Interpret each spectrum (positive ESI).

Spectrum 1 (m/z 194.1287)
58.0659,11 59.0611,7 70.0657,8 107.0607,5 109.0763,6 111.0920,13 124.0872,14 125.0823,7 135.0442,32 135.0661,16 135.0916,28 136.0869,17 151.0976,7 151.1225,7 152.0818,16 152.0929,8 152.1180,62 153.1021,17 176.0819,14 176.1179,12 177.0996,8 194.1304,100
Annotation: Losses from the precursor: H2O to 176.1179, C2H2O to 152.1180, C3H6 to 152.0818, HNCO to 151.1225. C10H16N3O+; most likely C10H15N3O as [M+H]+. No structure assigned. Estimated probability 0.81. Retention 13.8 min.

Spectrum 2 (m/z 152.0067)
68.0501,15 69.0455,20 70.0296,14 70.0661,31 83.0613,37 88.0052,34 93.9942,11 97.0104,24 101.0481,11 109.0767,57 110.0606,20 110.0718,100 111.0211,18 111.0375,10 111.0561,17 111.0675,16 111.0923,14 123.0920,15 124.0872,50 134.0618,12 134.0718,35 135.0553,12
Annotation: No formula scored well. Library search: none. Retention 13.2 min.

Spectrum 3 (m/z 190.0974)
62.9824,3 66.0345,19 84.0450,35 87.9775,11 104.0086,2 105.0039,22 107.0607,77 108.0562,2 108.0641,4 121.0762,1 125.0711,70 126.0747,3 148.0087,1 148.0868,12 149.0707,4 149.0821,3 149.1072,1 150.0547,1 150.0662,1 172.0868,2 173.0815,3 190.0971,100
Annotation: Losses from the precursor: C2H2O to 148.0868. C10H12N3O+; most likely C10H11N3O as [M+H]+. No structure assigned. Estimated probability 0.90. Retention 13.8 min.
Structure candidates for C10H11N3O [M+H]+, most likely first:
  Cc1cc(C)n2c(=O)cc(C)nc2n1 (in silico) 16%
  not listed 84%

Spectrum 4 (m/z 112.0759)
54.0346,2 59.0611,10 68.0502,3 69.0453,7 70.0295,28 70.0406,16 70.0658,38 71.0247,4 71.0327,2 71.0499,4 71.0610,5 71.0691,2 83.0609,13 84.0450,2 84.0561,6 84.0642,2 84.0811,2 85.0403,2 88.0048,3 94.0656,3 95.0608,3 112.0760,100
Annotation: Losses from the precursor: C2H2O to 70.0658, C3H6 to 70.0295. Fragment formulas: 94.0656 C6H8N+, 84.0811 C5H10N+, 71.0499 C4H7O+, 70.0658 C4H8N+, 70.0295 C3H4NO+, 68.0502 C4H6N+. C6H10NO+; most likely C6H9NO as [M+H]+. No structure assigned. Estimated probability 0.79. Retention 13.8 min.

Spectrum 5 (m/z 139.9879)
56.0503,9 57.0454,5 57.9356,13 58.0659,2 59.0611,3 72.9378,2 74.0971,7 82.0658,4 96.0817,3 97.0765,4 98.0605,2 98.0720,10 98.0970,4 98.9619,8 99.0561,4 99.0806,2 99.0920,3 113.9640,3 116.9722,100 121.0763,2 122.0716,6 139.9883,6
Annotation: Reads as nickel adduct ion (NiC4H6N2+). Estimated probability 0.60. Retention 13.7 min.

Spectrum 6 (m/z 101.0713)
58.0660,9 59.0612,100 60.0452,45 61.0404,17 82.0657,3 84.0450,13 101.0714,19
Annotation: Losses from the precursor: NH3 to 84.0450, C2H2O to 59.0612. Tentative composition C4H9N2O+. Estimated probability 0.88. Retention 13.1 min.

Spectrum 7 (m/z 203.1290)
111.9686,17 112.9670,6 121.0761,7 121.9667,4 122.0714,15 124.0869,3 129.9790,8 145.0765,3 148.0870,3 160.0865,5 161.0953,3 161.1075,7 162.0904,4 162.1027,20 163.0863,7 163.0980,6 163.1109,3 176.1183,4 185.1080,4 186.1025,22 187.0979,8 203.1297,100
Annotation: Losses from the precursor: NH3 to 186.1025, HCN to 176.1183. Tentative composition C11H15N4+. A better scan would help confirm this. Estimated probability 0.71. Retention 13.8 min.

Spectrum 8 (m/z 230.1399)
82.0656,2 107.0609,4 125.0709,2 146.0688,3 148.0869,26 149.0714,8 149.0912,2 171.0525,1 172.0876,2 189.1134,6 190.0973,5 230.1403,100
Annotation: Tentative composition C12H16N5+. Estimated probability 0.66. Retention 13.7 min.
Structure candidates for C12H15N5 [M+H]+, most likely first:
  Cc1cc(Nc2cc(C)nc(C)n2)nc(C)n1 32%
  not listed 68%

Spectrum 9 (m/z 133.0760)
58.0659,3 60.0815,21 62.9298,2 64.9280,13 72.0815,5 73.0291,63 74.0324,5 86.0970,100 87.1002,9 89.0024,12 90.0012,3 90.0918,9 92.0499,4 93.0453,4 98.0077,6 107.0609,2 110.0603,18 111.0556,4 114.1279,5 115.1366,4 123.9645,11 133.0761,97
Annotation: Tentative composition C8H9N2+. Another ion of the same compound would help confirm this. Much of the strong signal is not assigned to this ion. Retention 13.8 min.

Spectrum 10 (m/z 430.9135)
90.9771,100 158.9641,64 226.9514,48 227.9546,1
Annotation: Reads as salt cluster ion (C6H6O12Na7+). Estimated probability 0.84. Retention 13.8 min.

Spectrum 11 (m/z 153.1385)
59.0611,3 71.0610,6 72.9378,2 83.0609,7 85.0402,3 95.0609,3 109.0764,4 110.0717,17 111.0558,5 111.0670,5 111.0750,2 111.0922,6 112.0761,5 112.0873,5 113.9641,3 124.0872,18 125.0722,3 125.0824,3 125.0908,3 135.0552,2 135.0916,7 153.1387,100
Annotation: Losses from the precursor: C3H6 to 111.0922. Ion formula C9H17N2+; adduct and structure open. A better scan would help confirm this. Retention 13.8 min.

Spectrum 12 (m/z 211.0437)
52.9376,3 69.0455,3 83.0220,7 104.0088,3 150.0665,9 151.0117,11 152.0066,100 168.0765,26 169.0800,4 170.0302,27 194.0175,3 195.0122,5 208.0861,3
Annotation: Tentative formulas, best first: C5H8N4NaO4+, score 0.19. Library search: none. Retention 13.6 min.

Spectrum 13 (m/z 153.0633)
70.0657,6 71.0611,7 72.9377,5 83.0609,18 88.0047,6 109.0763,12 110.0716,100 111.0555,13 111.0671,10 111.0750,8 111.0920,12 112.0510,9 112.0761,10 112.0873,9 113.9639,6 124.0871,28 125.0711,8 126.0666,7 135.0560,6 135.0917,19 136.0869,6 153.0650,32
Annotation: Small ions: 112.0510 C4H6N3O+, 111.0671 C4H7N4+, 111.0555 C5H7N2O+, 83.0609 C4H7N2+, 70.0657 C4H8N+. No formula scored well. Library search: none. Retention 13.8 min.

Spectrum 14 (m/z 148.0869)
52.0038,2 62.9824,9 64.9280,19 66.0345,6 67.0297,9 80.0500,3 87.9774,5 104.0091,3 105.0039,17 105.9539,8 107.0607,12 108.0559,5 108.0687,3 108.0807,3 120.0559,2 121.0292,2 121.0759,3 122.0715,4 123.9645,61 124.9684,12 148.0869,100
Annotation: Main product ions: 107.0607 C6H7N2+, 67.0297 C3H3N2+, 66.0345 C4H4N+. Tentative composition C8H10N3+. Retention 13.6 min.

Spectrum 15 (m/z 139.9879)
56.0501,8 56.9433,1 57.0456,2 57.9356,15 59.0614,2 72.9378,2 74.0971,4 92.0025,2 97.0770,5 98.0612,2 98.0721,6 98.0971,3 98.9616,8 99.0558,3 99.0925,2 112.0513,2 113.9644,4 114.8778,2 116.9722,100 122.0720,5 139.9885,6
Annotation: Reads as nickel adduct ion (NiC4H6N2+). Estimated probability 0.60. Retention 13.2 min.

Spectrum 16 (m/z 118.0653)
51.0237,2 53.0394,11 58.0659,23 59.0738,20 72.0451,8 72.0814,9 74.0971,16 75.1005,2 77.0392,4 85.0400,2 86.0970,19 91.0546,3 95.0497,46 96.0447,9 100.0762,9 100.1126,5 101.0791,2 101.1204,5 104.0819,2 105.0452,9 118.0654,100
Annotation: Fragments: 91.0546 C7H7+, 77.0392 C6H5+, 53.0394 C4H5+. Ion formula C8H8N+; adduct and structure open. Retention 13.8 min.

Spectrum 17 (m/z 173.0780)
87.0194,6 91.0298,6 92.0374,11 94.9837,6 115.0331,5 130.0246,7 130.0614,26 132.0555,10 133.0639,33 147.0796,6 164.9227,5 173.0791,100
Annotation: No formula scored well. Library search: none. Retention 13.3 min.

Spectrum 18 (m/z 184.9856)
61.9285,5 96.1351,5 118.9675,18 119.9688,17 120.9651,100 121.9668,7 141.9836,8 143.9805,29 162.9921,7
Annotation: Reads as inorganic or metal-containing ion. Estimated probability 0.80. Retention 13.0 min.

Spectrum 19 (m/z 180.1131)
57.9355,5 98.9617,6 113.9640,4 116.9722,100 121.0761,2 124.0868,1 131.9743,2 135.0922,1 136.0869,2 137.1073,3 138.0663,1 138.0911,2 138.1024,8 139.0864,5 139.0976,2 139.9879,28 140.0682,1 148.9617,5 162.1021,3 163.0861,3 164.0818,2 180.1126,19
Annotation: Ion formula C9H14N3O+; adduct and structure open. Another ion of the same compound would help confirm this. Much of the strong signal is not assigned to this ion. Retention 13.8 min.

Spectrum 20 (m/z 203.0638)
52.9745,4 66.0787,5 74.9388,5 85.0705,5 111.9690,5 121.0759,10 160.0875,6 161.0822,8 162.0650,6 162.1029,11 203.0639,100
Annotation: Tentative composition C11H11N2S+. Retention 13.7 min.

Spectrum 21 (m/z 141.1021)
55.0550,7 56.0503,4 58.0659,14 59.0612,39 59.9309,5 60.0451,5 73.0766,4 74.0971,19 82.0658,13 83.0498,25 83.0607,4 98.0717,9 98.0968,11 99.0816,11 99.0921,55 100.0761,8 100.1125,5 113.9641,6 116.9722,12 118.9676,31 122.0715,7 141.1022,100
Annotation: Losses from the precursor: C2H2O to 99.0921, HNCO to 98.0968. C7H13N2O+; most likely C7H12N2O as [M+H]+. No structure assigned. Estimated probability 0.89. Retention 13.8 min.

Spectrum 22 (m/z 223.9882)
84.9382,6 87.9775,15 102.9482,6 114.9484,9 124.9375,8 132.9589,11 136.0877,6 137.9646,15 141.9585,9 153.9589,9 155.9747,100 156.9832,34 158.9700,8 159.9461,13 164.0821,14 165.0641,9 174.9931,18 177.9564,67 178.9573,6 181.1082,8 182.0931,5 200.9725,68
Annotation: Reads as inorganic or metal-containing ion. Estimated probability 0.80. Retention 13.8 min.

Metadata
MS platform: Q Exactive
Method: C18 RP UHPLC, Q Exactive, positive mode
Run type: blank
Project: Lab Serum Samples 11122019
